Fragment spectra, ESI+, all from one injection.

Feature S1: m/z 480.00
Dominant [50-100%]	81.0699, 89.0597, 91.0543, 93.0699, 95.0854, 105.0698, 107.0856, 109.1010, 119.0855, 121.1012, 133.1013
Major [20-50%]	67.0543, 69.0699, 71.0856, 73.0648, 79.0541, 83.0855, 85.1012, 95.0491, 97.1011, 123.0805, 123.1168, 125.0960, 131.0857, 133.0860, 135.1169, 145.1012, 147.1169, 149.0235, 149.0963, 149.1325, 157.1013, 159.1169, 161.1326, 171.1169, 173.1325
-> Likely inorganic or metal-containing ion. A better scan would help confirm this. (p = 0.78). tR 25.4 min.

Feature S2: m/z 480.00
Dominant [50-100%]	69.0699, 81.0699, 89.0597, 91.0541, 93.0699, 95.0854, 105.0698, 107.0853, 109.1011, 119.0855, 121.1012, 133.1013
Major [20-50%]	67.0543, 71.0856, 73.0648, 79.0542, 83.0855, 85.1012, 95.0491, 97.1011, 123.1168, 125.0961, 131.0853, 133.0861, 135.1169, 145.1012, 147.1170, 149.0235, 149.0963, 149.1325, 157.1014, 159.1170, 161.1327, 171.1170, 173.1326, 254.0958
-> Likely inorganic or metal-containing ion. A better scan would help confirm this. (p = 0.78). tR 25.4 min.

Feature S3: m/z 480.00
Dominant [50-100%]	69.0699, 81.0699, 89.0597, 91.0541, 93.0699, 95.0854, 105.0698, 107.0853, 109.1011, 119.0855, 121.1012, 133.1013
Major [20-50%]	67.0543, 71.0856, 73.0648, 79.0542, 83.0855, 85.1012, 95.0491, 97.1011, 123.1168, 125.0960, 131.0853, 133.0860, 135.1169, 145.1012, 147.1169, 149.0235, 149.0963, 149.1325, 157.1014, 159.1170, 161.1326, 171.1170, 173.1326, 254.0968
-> Likely inorganic or metal-containing ion. A better scan would help confirm this. (p = 0.78). tR 25.4 min.

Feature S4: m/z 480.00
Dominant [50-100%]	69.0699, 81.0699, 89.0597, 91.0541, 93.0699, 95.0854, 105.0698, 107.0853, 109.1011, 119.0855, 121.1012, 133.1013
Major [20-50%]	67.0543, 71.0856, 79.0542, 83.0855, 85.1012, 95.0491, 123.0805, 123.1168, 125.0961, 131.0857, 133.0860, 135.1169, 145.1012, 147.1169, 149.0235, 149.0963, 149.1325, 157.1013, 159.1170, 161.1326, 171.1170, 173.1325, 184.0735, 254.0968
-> Likely inorganic or metal-containing ion. A better scan would help confirm this. (p = 0.78). tR 25.5 min.

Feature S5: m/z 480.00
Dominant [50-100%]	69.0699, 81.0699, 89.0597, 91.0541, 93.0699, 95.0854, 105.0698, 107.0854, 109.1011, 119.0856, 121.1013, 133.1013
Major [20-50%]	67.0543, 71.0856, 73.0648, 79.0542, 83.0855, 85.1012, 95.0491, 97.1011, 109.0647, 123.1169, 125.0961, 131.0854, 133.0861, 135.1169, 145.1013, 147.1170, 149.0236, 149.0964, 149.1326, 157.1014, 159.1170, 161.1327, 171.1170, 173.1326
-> Likely inorganic or metal-containing ion. A better scan would help confirm this. (p = 0.78). tR 25.4 min.

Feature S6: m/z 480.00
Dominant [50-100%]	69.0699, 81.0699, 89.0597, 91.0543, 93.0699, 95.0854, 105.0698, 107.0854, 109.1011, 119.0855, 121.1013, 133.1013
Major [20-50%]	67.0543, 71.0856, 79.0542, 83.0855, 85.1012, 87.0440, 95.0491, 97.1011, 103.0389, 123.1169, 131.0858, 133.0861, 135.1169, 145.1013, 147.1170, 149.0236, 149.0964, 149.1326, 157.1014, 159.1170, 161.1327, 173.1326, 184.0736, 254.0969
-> Likely inorganic or metal-containing ion. A better scan would help confirm this. (p = 0.78). tR 25.5 min.

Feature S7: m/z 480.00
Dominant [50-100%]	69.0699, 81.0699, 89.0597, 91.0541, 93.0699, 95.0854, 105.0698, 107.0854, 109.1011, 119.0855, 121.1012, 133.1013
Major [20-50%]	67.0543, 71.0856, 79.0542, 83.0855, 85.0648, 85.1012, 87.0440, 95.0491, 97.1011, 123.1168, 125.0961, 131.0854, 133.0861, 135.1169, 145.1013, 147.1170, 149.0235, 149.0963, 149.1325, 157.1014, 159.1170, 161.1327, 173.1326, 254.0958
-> Likely inorganic or metal-containing ion. A better scan would help confirm this. (p = 0.78). tR 25.5 min.

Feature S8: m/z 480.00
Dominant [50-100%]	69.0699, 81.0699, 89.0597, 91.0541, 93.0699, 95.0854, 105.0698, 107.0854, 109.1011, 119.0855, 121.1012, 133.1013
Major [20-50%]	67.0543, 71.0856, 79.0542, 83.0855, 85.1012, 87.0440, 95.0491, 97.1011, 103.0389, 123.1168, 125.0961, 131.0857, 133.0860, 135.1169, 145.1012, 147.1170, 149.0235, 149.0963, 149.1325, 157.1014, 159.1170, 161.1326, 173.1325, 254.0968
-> Likely inorganic or metal-containing ion. A better scan would help confirm this. (p = 0.78). tR 25.5 min.

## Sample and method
Source given for the study: Water
Study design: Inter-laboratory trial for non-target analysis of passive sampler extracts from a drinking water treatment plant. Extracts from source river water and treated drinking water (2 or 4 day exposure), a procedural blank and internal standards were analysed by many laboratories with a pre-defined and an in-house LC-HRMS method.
Material: river water passive sampler extract
Method: pre-defined method, reversed-phase LC-HRMS
MassIVE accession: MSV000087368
